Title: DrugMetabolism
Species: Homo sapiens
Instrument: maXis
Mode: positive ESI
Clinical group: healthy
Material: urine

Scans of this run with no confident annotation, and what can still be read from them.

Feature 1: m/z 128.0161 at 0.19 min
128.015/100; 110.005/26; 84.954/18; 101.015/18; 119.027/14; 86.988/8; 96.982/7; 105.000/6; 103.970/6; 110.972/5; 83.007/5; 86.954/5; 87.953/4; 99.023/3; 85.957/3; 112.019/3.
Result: Composition C5H6NOS+; not identified further. A better scan would help confirm this.

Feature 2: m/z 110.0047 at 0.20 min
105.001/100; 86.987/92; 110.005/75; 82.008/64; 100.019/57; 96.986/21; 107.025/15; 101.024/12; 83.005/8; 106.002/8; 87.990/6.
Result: Ion formula probably C5H4NS+. Another ion of the same compound would help confirm this. Much of the strong signal is not assigned to this ion.

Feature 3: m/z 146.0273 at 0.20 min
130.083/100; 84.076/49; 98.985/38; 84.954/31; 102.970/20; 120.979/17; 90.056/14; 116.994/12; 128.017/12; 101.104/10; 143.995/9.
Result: Reads as inorganic or metal-containing ion. A better scan would help confirm this.

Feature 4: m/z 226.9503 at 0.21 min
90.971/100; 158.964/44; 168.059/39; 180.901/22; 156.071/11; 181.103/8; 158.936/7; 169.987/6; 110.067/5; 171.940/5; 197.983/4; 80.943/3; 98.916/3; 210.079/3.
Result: Reads as inorganic or metal-containing ion.

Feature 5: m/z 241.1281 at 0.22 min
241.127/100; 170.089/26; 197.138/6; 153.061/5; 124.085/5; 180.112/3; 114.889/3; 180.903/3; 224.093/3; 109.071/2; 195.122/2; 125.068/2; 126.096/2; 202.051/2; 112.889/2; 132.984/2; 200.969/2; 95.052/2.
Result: Ion formula probably C10H17N4O3+.

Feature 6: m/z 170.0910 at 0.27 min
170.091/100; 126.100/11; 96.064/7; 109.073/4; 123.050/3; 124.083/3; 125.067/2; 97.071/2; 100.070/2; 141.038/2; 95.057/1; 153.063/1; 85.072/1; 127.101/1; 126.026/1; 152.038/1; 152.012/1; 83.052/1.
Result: Composition C7H12N3O2+; not identified further. A better scan would help confirm this.

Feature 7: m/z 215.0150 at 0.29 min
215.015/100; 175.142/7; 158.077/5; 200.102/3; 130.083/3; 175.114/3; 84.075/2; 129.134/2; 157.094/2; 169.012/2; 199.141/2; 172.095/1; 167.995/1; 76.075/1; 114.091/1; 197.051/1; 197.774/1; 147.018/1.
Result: Composition C6H8NaO7+; not identified further. Another ion of the same compound would help confirm this.

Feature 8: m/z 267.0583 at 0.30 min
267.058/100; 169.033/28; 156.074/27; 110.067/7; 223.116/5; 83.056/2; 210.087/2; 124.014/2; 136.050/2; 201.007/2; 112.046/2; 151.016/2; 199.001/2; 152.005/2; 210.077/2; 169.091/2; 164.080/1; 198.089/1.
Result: Composition C9H12N2NaO6+; not identified further. Another ion of the same compound would help confirm this.
